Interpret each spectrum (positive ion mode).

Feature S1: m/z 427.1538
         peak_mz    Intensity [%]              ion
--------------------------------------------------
          98.059               44        C5H8NO+
         187.072               37     C7H11N2O4+
         235.076               34      C16H11O2+
         239.071               64      C15H11O3+
         240.075               33
         241.085               91      C15H13O3+
         252.040               34
         267.065               74      C16H11O4+
         269.081               36      C16H13O4+
         281.083               36
         291.065               45      C18H11O4+
         293.080               50      C18H13O4+
         297.074               56
         319.062               61      C19H11O5+
         321.076               72      C19H13O5+
         347.055               39
         365.065               40
         410.122              100 C22H20NO7+ loss of NH3
Ion formula probably C22H23N2O7+. Retention 3.7 min.
Structure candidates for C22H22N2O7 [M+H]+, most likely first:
5a,6-anhydrotetracycline, Cc1c2c(c(O)c3c(O)cccc13)C(=O)C1(O)C(O)=C(C(N)=O)C(=O)C(N(C)C)C1C2 0.11
anhydrotetracycline, Cc1c2c(c(O)c3c(O)cccc13)C(=O)C1(O)C(=O)C(C(N)=O)=C(O)C(N(C)C)C1C2 0.04
something else 0.85

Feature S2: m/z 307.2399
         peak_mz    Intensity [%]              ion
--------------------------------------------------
          57.913               15
          97.075               27        C5H9N2+
         100.112               14        C6H14N+
         109.100               16         C8H13+
         120.044              100        C7H6NO+
         133.068               13
         142.157               13        C9H20N+
         166.081               14
         170.188               14
         178.084               43     C10H12NO2+
         179.081               14     C9H11N2O2+
         188.202               23      C11H26NO+
         210.128               22
         221.940               15
         235.133               15
         236.144               17
         297.117               15
         307.237               15 C18H31N2O2+ precursor
Tentatively butacaine, CCCCN(CCCC)CCCOC(=O)c1ccc(N)cc1 (C18H30N2O2, [M+H]+). Retention 3.8 min.
Structure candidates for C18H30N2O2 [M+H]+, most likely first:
butacaine, CCCCN(CCCC)CCCOC(=O)c1ccc(N)cc1 0.58
3-[bis(2-methylpropyl)amino]propyl 4-aminobenzoate, CC(C)CN(CCCOC(=O)c1ccc(N)cc1)CC(C)C 0.08
something else 0.34

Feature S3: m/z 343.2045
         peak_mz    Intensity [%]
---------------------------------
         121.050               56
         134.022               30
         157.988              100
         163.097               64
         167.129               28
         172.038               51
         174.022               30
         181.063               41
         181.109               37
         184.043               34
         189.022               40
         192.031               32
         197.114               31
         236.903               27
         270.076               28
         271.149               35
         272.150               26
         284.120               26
Ion formula probably C12H33N4O3P2+. Retention 4.1 min.

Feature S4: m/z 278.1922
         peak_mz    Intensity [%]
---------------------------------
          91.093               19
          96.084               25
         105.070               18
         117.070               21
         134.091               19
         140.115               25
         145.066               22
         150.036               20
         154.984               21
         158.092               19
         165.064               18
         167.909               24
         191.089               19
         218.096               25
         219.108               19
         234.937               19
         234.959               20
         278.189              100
Ion formula probably C20H24N+. A better scan would help confirm this. Much of the strong signal is not assigned to this ion. Retention 4.1 min.

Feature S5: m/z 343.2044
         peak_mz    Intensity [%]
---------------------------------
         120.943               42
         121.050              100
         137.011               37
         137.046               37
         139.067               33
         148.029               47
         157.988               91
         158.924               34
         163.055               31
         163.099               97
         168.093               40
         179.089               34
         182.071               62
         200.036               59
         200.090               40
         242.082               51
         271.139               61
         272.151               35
Tentatively Tetraisopropyl pyrophosphoramide513-00-8, CC(C)NP(=O)(NC(C)C)OP(=O)(NC(C)C)NC(C)C (C12H32N4O3P2, [M+H]+). Retention 4.1 min.

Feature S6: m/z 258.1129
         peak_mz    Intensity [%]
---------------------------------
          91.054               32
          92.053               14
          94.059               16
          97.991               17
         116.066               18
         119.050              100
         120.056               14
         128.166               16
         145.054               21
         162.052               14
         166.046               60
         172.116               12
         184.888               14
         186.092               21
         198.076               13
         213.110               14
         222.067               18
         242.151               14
The ion is C15H16NO3+. Much of the strong signal is not assigned to this ion. Retention 4.5 min.

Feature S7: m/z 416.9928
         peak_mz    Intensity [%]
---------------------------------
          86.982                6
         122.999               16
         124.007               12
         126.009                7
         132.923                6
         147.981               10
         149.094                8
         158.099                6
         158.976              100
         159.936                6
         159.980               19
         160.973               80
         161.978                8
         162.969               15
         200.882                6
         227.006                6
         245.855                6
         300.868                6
Reads as inorganic or metal-containing ion. Retention 4.9 min.

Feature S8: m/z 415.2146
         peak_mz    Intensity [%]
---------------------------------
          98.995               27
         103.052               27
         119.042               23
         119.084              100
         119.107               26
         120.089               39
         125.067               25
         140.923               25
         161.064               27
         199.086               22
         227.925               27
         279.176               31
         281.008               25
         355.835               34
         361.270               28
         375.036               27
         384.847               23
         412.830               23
Ion formula probably C22H32NaO6+. A better scan would help confirm this. Much of the strong signal is not assigned to this ion. Retention 5.2 min.

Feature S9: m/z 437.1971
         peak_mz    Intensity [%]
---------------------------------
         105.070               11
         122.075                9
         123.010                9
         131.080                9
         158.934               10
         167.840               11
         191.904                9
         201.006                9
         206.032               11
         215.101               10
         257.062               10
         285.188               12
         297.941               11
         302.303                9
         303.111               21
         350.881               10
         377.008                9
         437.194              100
Ion formula probably C24H30NaO6+. This ion alone may not settle the call. Retention 5.2 min.

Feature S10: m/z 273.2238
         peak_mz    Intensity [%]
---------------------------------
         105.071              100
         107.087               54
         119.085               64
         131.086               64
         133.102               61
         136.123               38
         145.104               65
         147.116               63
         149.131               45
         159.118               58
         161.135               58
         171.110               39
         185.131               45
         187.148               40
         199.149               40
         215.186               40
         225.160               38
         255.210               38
The ion is C19H29O+. Retention 5.2 min.

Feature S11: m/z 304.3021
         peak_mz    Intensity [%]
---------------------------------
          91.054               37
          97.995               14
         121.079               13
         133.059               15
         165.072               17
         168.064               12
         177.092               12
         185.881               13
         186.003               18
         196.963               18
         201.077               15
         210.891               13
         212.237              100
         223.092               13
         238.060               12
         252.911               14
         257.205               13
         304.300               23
Ion formula probably C21H38N+. Much of the strong signal is not assigned to this ion. Retention 5.4 min.

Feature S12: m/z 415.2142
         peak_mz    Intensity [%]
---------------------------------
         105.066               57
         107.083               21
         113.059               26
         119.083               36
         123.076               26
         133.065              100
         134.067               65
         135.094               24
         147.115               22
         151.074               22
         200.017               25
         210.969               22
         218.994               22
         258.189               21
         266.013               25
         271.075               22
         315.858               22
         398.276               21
Ion formula probably C22H32NaO6+. A better scan would help confirm this. Much of the strong signal is not assigned to this ion. Retention 5.5 min.

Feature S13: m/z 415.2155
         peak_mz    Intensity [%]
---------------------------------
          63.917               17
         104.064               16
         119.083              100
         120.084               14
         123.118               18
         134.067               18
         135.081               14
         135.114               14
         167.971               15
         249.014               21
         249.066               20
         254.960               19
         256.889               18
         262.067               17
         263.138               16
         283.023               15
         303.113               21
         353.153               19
Ion formula probably C24H31O6+. A better scan would help confirm this. Much of the strong signal is not assigned to this ion. Retention 5.5 min.

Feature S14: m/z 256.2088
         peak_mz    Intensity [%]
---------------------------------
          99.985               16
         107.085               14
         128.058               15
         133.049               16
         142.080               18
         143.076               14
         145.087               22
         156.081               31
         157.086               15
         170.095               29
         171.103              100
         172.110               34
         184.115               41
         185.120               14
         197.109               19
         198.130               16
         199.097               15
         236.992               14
Ion formula probably C18H26N+. A better scan would help confirm this. Much of the strong signal is not assigned to this ion. Retention 5.5 min.

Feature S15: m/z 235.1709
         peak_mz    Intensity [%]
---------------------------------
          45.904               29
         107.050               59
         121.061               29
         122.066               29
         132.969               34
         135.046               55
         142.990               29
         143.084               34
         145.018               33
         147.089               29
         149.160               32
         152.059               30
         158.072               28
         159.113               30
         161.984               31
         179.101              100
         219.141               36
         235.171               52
The ion is C15H23O2+. A better scan would help confirm this. Much of the strong signal is not assigned to this ion. Retention 5.8 min.

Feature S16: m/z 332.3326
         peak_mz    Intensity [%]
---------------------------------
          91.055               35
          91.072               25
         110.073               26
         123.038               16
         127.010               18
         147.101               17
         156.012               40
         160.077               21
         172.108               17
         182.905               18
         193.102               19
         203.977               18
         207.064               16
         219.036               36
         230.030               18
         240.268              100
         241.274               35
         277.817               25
Tentatively Benzyl-dimethyl-tetradecylammonium, CCCCCCCCCCCCCC[N+](C)(C)Cc1ccccc1 or a related isomer (C23H42N, [M]+). Much of the strong signal is not assigned to this ion. Retention 5.9 min.

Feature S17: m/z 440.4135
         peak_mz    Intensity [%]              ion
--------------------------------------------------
          95.004                6
          95.083                8
         102.093               34       C5H12NO+
         103.096                6
         109.883                6
         197.014                6
         225.187                7
         268.003                6
         283.169               16
         283.262              100      C18H35O2+
         284.264               16
         285.269                8
         300.289               12     C18H38NO2+
         340.322               68     C21H42NO2+
         341.326               16
         422.405                6
         438.309                6
         440.412               11 C27H54NO3+ precursor
Ion C27H54NO3+, likely [M+H]+ of C27H53NO3; structure open. Class: Fatty Acyls. Retention 6.0 min.
Structure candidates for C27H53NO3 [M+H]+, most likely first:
CCCCCCCCCCCCCCCC(=O)OCCN1C(C)(C)CC(O)CC1(C)C (in silico) 0.21
something else 0.79

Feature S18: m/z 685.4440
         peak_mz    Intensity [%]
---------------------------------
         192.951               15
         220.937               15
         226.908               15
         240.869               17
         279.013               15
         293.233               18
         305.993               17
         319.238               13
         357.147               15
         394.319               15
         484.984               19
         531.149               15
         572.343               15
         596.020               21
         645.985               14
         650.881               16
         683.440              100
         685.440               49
Ion formula probably C42H63NaO4P+. This ion alone may not settle the call. Much of the strong signal is not assigned to this ion. Retention 6.1 min.

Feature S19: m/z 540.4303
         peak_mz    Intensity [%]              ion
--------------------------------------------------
         102.092               21       C5H12NO+
         123.116               49         C9H15+
         151.077               13       C9H11O2+
         172.790               11
         213.838               11
         283.261               72      C18H35O2+
         284.266               26
         300.297               14
         329.760               11
         338.795               15
         340.319              100     C21H42NO2+
         340.703               11
         341.325               38
         342.319               13
         387.032               11
         393.840               11
         402.470               12
         537.399               12
Ion formula probably C31H58NO6+. A better scan would help confirm this. Retention 6.1 min.

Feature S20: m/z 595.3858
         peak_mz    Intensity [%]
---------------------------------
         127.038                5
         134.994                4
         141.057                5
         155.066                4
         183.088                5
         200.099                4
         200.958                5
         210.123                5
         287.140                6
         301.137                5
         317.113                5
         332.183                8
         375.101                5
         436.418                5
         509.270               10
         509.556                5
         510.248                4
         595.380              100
Ion formula probably C33H55O9+. A better scan would help confirm this. Retention 6.2 min.

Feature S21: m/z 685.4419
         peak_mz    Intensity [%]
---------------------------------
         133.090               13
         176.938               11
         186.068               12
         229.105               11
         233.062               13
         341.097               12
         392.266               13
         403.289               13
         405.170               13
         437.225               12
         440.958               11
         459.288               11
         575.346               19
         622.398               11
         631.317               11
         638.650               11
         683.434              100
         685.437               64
Ion formula probably C42H63NaO4P+. This ion alone may not settle the call. Retention 6.2 min.

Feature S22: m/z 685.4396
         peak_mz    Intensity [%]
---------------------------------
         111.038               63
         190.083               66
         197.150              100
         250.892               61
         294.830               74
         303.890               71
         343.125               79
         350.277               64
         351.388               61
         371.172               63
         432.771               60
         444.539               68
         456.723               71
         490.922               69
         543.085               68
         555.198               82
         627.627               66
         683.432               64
Ion formula probably C42H63NaO4P+. This ion alone may not settle the call. Much of the strong signal is not assigned to this ion. Retention 6.3 min.

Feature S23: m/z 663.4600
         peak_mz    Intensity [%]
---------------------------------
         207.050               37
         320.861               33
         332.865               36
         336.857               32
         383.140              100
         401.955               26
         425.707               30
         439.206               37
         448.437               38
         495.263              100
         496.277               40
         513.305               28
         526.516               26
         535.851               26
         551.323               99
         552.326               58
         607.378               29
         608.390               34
Ion formula probably C42H64O4P+. Much of the strong signal is not assigned to this ion. Retention 6.3 min.

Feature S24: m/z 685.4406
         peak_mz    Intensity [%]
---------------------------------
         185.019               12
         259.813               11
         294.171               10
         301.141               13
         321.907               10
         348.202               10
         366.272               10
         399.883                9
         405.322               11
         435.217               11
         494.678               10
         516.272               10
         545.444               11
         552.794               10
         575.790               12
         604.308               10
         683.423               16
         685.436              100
Ion formula probably C42H63NaO4P+. This ion alone may not settle the call. Retention 6.4 min.

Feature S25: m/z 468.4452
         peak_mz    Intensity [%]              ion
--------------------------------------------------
          95.088                4
         102.091               24       C5H12NO+
         103.096                5
         109.100                3
         123.116                4
         128.107                4       C7H14NO+
         184.169                3
         310.312                5      C20H40NO+
         311.294              100      C20H39O2+
         312.297               25
         313.303                4
         328.319               10     C20H42NO2+
         329.323                4
         368.351               65     C23H46NO2+
         369.354               23
         370.361                8
         394.367                2
         468.442               13 C29H58NO3+ precursor
Tentatively CCCCCCCCCCCCCCCCCC(=O)OCCN1C(C)(C)CC(O)CC1(C)C or a related isomer (C29H57NO3, [M+H]+). Retention 6.4 min.
Structure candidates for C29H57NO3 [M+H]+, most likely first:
CCCCCCCCCCCCCCCCCC(=O)OCCN1C(C)(C)CC(O)CC1(C)C 0.66
something else 0.34

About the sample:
Acquired on: maXis
Study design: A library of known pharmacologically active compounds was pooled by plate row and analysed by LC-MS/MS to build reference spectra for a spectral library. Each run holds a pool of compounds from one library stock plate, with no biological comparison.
Run type: standard
Extract: methanol
Dose: 10 µM
Project: NIH Pharmacologically Active Library
Repository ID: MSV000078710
